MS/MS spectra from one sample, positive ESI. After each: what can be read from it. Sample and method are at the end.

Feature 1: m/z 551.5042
55.0551 7 C4H7+
57.0708 43 C4H9+
60.9175 3
67.0551 18 C5H7+
69.0704 9 C5H9+
70.9593 4
70.9627 8
71.0864 32 C5H11+
81.0707 18 C6H9+
83.0864 15 C6H11+
85.1018 14 C6H13+
87.0276 3
93.1153 4
95.0862 23 C7H11+
97.1017 7 C7H13+
109.1018 9 C8H13+
123.1170 9 C9H15+
134.1123 4
229.1039 4
239.2378 13 C16H31O+
301.7968 5
317.0382 4
467.9092 4
476.3527 4
551.5056 100 C35H67O4+ precursor
ID: Ion formula probably C35H67O4+. Retention time: 0.1 min.

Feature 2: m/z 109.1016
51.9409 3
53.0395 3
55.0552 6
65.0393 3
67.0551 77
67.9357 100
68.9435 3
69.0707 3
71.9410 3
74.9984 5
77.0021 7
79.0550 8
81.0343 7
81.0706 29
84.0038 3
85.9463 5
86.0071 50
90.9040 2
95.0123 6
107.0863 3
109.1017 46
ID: Composition C8H13+; not identified further. This scan alone may not settle the call. Retention time: 0.2 min.

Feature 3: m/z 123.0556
53.0395 1 C4H5+ (loss of C2H2N2O)
67.0551 2 C5H7+ (loss of CN2O)
78.0347 1
79.0551 1
80.0502 20 C5H6N+ (loss of HNCO)
81.0707 2
95.0498 12
95.0861 1
96.0450 6 C5H6NO+ (loss of HCN)
100.0249 1
106.0294 1 C6H4NO+ (loss of NH3)
123.0557 100 C6H7N2O+ precursor
ID: Tentatively Nicotinamide, NC(=O)c1cccnc1 or a related isomer (C6H6N2O, [M+H]+). Class: Pyridines and derivatives. Retention time: 0.3 min.
Candidates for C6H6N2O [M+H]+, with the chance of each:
- Nicotinamide, NC(=O)c1cccnc1: 0.48
- other: 0.52

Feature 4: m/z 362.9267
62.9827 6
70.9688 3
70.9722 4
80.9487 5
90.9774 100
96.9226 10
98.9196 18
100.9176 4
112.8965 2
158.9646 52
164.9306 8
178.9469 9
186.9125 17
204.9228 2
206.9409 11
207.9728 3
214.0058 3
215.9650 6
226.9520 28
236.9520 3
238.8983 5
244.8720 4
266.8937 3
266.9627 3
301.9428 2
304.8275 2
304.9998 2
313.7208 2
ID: Likely inorganic or metal-containing ion. This scan alone may not settle the call. Retention time: 0.2 min.

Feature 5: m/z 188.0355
56.9656 4
72.0453 5 C3H6NO+
72.0816 100 C4H10N+
83.0496 4 C5H7O+
84.0814 9 C5H10N+
96.0063 8 C2H3NNaO2+ (loss of C3H8OS)
97.0294 6 C5H5O2+ (loss of H6NNaOS)
98.9848 6
100.0764 83 C5H10NO+ (loss of HNaO2S)
114.0921 6
117.1026 6
118.0654 8
124.0374 47 C4H7NNaO2+ (loss of CH4OS)
128.0704 5
130.0869 5
142.0867 6
142.1227 5
156.0410 4
164.9613 11
169.9860 4
170.0650 4
170.0819 6
171.1497 29
188.0357 64 C5H11NNaO3S+ precursor
ID: [M+Na]+ of C5H11NO3S, probably Methionine sulfoxide, C[S+]([O-])CCC(N)C(=O)O. Retention time: 0.3 min.
Candidates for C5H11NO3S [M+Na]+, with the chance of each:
- Methionine sulfoxide, C[S+]([O-])CCC(N)C(=O)O: 0.84
- other: 0.16

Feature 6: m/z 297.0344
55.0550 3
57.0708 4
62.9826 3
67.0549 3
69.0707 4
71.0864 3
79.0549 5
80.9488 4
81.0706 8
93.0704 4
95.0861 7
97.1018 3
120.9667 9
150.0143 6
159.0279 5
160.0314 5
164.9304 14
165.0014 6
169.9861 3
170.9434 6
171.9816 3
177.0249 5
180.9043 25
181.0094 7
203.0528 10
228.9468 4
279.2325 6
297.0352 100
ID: Composition C7H15NaO9P+; not identified further. This ion alone may not settle the call. Retention time: 0.3 min.

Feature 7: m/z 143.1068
55.0188 8 C3H3O+ (loss of C5H12O)
55.0552 77 C4H7+ (loss of C4H8O2)
57.0343 9 C3H5O+ (loss of C5H10O)
57.0708 11 C4H9+ (loss of C4H6O2)
59.0501 6 C3H7O+ (loss of C5H8O)
67.0551 9 C5H7+ (loss of C3H8O2)
69.0342 19 C4H5O+ (loss of C4H10O)
69.0707 100 C5H9+ (loss of C3H6O2)
72.0816 14
73.0291 31 C3H5O2+ (loss of C5H10)
79.0551 20 C6H7+ (loss of C2H8O2)
81.0707 14 C6H9+ (loss of C2H6O2)
83.0499 20 C5H7O+ (loss of C3H8O)
83.0864 47 C6H11+ (loss of C2H4O2)
87.0446 5 C4H7O2+ (loss of C4H8)
87.0683 7
97.0292 4
97.0653 7 C6H9O+ (loss of C2H6O)
97.1018 12 C7H13+ (loss of CH2O2)
102.0920 20
107.0865 7 C8H11+ (loss of 2 H2O)
117.1402 3
125.0239 7
125.0963 7 C8H13O+ (loss of H2O)
128.0622 7
143.1072 21 C8H15O2+ precursor
ID: Ion C8H15O2+, likely [M+H]+ of C8H14O2; structure open. Class: Lactones. Retention time: 0.2 min.
Candidates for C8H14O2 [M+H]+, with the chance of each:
- gamma-Octanolactone, CCCCC1CCC(=O)O1: 0.21
- CCCC1CCCC(=O)O1: 0.15
- 5-butan-2-yloxolan-2-one, CCC(C)C1CCC(=O)O1: 0.03
- other: 0.61

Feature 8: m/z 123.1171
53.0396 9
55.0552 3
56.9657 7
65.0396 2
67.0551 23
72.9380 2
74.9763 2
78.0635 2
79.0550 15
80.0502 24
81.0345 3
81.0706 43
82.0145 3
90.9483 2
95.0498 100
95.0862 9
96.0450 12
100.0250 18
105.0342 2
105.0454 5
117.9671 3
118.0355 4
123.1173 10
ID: Composition C9H15+; not identified further. Retention time: 0.2 min.

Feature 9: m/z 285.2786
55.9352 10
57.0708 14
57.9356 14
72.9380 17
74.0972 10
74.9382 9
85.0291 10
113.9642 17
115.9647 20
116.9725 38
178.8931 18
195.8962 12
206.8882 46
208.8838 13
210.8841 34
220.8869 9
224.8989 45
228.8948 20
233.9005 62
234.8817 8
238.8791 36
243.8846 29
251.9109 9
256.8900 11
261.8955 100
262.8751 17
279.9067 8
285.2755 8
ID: Likely inorganic or metal-containing ion. Retention time: 0.2 min.

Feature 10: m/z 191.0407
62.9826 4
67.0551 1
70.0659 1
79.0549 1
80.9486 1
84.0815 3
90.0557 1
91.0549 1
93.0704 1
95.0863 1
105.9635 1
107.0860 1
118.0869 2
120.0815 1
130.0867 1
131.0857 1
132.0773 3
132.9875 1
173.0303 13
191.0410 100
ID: Neutral losses: H2O to 173.0303. Retention time: 0.3 min.

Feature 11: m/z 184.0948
60.0817 20 C3H10N+
71.0738 8
86.0972 100 C5H12N+ (loss of C2H3NaO3)
98.9849 13
104.1077 4
125.0004 83
166.0480 2
ID: Ion formula probably C7H15NNaO3+. This scan alone may not settle the call. Retention time: 0.3 min.
Candidates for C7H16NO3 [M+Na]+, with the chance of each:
- Carnitine, C[N+](C)(C)CC(O)CC(=O)O: 0.20
- other: 0.80

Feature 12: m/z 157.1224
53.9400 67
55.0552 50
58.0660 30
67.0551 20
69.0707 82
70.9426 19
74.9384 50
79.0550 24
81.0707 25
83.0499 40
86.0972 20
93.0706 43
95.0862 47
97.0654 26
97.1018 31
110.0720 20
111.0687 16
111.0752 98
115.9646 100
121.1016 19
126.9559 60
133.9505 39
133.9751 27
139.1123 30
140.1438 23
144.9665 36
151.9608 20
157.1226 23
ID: Neutral losses: H2O to 139.1123, 2 H2O to 121.1016, C2H4O2 to 97.1018. By mass alone: 139.1123 C9H15O+, 97.1018 C7H13+, 97.0654 C6H9O+, 95.0862 C7H11+, 86.0972 C5H12N+, 83.0499 C5H7O+, 81.0707 C6H9+, 69.0707 C5H9+, 67.0551 C5H7+, 55.0552 C4H7+. Often a marker: 86.0972 (leucine or isoleucine immonium); isomers are possible. Retention time: 0.2 min.

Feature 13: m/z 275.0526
62.9826 3
80.9486 10
81.0342 7 C5H5O+
96.9224 20
98.9197 13
109.0288 5 C6H5O2+
113.0004 100 CH6O4P+
124.9380 5
142.9485 11
144.1021 4
164.9308 5
170.9434 6
178.9464 3
180.9043 18
184.9590 3
216.9493 3
238.8635 3
256.9809 3
275.0533 11 C7H16O9P+ precursor
ID: [M+H]+ of C7H15O9P; best candidate, uncertain: COP(=O)(O)OC1C(O)C(O)C(O)C(O)C1O. Retention time: 0.3 min.
Candidates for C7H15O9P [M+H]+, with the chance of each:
- COP(=O)(O)OC1C(O)C(O)C(O)C(O)C1O: 0.68
- other: 0.32

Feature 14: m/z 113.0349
57.0344 1
67.0551 3
68.0503 1
69.0343 2
70.0295 36 C3H4NO+ (loss of HNCO)
70.0659 2
71.0499 3
95.0246 3 C4H3N2O+ (loss of H2O)
95.0497 1
95.0861 1
96.0086 22 C4H2NO2+ (loss of NH3)
96.0450 2
98.9849 1
113.0350 100 C4H5N2O2+ precursor
ID: [M+H]+ of C4H4N2O2, probably Uracil, O=c1cc[nH]c(=O)[nH]1. Retention time: 0.3 min.
Candidates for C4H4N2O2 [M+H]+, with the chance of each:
- Uracil, O=c1cc[nH]c(=O)[nH]1: 0.81
- other: 0.19

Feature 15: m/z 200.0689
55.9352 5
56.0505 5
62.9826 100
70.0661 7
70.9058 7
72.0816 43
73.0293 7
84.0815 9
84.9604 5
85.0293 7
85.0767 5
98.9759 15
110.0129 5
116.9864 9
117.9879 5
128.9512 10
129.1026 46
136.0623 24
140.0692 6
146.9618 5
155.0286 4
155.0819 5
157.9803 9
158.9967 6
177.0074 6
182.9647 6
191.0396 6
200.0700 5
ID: By mass alone: 136.0623 C5H6N5+, 85.0293 C4H5O2+, 73.0293 C3H5O2+, 72.0816 C4H10N+, 70.0661 C4H8N+. Often a marker: 136.0623 (protonated adenine); isomers are possible. Retention time: 0.3 min.

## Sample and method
Instrument: Q Exactive Plus
Sample: method: C8 reverse phase, positive polarity, ddMS2, Q Exactive Plus; run type: pooled QC
Data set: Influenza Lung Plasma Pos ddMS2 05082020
